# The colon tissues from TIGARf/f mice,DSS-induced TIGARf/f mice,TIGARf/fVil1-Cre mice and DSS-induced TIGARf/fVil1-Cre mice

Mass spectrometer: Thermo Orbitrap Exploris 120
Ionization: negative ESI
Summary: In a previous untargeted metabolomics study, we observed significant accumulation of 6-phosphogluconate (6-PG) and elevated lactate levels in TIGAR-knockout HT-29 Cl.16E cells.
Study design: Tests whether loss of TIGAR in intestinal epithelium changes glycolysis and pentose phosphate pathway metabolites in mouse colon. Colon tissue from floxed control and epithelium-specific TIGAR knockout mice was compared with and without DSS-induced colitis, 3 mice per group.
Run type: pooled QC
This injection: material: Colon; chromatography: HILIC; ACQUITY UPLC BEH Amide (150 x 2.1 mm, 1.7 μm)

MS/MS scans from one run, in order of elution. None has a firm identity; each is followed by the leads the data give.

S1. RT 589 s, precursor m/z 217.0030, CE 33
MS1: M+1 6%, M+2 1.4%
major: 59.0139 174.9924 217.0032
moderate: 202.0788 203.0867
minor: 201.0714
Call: Losses from the precursor: C2H2O to 174.9924. Fragments with one fitting formula: 59.0139 C2H3O2-. Formula: undetermined. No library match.

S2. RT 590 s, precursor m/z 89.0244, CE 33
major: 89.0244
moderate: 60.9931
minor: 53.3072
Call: C3H5O3-; most likely C3H6O3 as [M-H]-. No structure assigned. This scan alone may not settle the call.
Assigned peaks: m/z 89.0244 C3H5O3- (precursor) | m/z 60.9931 CHO3- (loss of C2H4)
Candidates for C3H6O3 [M-H]-, with the chance of each: Dihydroxyacetone, O=C(CO)CO (0.29) | Lactic acid, CC(O)C(=O)O (0.05) | 3-methyloxirane-2,2-diol, CC1OC1(O)O (0.05) | something else (0.61)

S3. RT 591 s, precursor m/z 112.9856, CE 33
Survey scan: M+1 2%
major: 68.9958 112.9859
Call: [M-H]- of C2HF3O2; best candidate, uncertain: Trifluoroacetic acid, O=C(O)C(F)(F)F. Likely class: Carboxylic acids and derivatives.
Assigned peaks: m/z 112.9859 C2F3O2- (precursor) | m/z 68.9958 CF3- (loss of CO2)
Candidates for C2HF3O2 [M-H]-, with the chance of each: Trifluoroacetic acid, O=C(O)C(F)(F)F (0.57) | something else (0.43)

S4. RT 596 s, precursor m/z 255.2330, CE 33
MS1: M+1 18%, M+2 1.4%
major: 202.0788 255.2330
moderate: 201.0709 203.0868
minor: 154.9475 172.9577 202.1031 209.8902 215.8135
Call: C16H31O2-; most likely C16H32O2 as [M-H]-. No structure assigned.

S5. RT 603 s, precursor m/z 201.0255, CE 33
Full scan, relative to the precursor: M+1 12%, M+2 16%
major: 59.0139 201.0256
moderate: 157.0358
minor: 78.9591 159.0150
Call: Tentative formulas, best first: C5H13O4S2- (score 0.09, explains 50%). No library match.

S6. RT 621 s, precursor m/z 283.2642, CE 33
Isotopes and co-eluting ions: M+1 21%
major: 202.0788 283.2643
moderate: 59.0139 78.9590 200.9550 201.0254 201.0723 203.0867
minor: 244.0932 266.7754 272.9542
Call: C18H35O2-; most likely C18H36O2 as [M-H]-. No structure assigned.

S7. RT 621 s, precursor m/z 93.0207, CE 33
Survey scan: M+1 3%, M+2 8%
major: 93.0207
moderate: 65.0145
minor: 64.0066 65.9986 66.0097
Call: C3HN4-; most likely C3H2N4 as [M-H]-. No structure assigned.

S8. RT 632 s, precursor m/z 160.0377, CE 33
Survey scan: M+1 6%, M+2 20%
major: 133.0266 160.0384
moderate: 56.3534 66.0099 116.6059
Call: C5H2N7-; most likely C5H3N7 as [M-H]-. No structure assigned.
Candidates for C5H3N7 [M-H]-, with the chance of each: N#CNc1nc(N)nc(C#N)n1 (in silico) (0.13) | [4-(cyanoamino)-1,3,5-triazin-2-yl]cyanamide, N#CNc1ncnc(NC#N)n1 (0.06) | N#Cc1nnc2ncnn2c1N (0.04) | N#Cc1nc(-n2cnnc2)n[nH]1 (in silico) (0.03) | something else (0.74)

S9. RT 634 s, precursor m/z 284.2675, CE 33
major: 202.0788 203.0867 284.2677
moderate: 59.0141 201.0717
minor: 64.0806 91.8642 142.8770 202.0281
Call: The ion is C18H35O2-. The selected precursor is its M+1 isotope peak.

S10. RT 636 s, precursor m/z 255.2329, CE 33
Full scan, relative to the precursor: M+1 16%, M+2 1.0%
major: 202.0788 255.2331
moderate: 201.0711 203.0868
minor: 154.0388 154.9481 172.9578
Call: C16H31O2-; most likely C16H32O2 as [M-H]-. No structure assigned.

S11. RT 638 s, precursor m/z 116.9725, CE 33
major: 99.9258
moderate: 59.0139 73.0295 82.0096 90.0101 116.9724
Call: Formula: undetermined. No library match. The spectrum may be mixed.

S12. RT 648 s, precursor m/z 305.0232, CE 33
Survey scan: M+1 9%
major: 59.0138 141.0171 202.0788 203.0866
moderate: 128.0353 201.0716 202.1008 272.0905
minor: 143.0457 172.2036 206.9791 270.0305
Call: Fragments with one fitting formula: 59.0138 C2H3O2-. Formula: undetermined. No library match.

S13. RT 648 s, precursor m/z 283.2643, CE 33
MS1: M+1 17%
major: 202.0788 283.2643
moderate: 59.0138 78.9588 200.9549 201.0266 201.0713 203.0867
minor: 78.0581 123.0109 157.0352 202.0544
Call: C18H35O2-; most likely C18H36O2 as [M-H]-. No structure assigned.

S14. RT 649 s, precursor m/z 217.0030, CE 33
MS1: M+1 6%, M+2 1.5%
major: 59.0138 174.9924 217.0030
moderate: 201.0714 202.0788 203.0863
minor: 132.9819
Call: Losses from the precursor: C2H2O to 174.9924. Fragments with one fitting formula: 59.0138 C2H3O2-. Formula: undetermined. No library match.

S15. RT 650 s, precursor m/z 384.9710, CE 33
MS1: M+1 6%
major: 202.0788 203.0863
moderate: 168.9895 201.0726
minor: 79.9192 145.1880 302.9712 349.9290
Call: Tentative formulas, best first: C16H11Cl2O5S- (score 0.15, explains 52%). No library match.

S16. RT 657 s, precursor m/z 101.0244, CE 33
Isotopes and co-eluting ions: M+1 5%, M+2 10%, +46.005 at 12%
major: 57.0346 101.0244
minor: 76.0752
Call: The ion is C4H5O3-. This scan alone may not settle the call.
Assigned peaks: m/z 101.0244 C4H5O3- (precursor) | m/z 57.0346 C3H5O- (loss of CO2)

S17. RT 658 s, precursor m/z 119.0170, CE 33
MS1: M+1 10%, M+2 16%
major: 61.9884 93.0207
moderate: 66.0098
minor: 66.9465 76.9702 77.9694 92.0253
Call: Likely inorganic or metal-containing ion. This scan alone may not settle the call.

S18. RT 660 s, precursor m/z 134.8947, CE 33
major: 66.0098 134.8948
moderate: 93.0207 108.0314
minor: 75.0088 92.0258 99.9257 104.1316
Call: Formula: undetermined. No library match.

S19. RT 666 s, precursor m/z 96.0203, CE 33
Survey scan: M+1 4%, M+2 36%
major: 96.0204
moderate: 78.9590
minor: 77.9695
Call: Likely inorganic or metal-containing ion. This scan alone may not settle the call.

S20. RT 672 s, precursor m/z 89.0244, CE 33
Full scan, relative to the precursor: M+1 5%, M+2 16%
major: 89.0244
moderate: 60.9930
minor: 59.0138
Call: Likely Dihydroxyacetone, O=C(CO)CO or a close isomer (C3H6O3, [M-H]-).
Assigned peaks: m/z 89.0244 C3H5O3- (precursor) | m/z 60.9930 CHO3- (loss of C2H4) | m/z 59.0138 C2H3O2- (loss of CH2O)
Candidates for C3H6O3 [M-H]-, with the chance of each: Dihydroxyacetone, O=C(CO)CO (0.26) | Lactic acid, CC(O)C(=O)O (0.15) | 3-hydroxypropionic acid, O=C(O)CCO (0.07) | something else (0.52)

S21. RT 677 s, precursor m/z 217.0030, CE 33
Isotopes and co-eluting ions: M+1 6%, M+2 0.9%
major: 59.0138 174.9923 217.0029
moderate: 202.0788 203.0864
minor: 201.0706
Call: Losses from the precursor: C2H2O to 174.9923. Fragments with one fitting formula: 59.0138 C2H3O2-. Formula: undetermined. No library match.

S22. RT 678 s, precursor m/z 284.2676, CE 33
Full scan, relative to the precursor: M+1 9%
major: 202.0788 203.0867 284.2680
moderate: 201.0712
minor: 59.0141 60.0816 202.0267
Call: The ion is C18H35O2-. The selected precursor is its M+1 isotope peak.

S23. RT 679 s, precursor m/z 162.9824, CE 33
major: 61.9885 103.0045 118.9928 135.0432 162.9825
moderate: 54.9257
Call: Tentative composition C3F5O2-. The spectrum may be mixed.

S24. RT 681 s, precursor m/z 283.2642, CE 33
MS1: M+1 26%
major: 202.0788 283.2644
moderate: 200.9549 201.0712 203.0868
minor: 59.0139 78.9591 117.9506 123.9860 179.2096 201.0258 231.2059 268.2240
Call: C18H35O2-; most likely C18H36O2 as [M-H]-. No structure assigned.

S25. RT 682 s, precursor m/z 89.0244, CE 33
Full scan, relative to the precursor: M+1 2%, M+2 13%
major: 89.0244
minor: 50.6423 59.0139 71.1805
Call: The ion is C3H5O3-. This scan alone may not settle the call.

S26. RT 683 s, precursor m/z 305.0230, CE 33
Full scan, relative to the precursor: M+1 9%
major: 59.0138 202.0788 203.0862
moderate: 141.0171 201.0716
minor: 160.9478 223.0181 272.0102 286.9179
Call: Probably not a sample metabolite as such: salt cluster ion, C8H12O8Na3-. This scan alone may not settle the call.

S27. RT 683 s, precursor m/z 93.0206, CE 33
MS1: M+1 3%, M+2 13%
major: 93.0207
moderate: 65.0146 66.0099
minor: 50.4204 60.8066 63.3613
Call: C3HN4-; most likely C3H2N4 as [M-H]-. No structure assigned.

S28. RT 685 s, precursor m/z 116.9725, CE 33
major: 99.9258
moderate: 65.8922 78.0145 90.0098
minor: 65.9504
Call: Likely inorganic or metal-containing ion. The spectrum may be mixed.

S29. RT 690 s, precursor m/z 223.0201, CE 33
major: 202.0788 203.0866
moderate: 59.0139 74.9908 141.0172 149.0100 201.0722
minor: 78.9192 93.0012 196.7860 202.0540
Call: Probably not a sample metabolite as such: salt cluster ion, C6H9O6Na2-. This scan alone may not settle the call. The spectrum may be mixed.
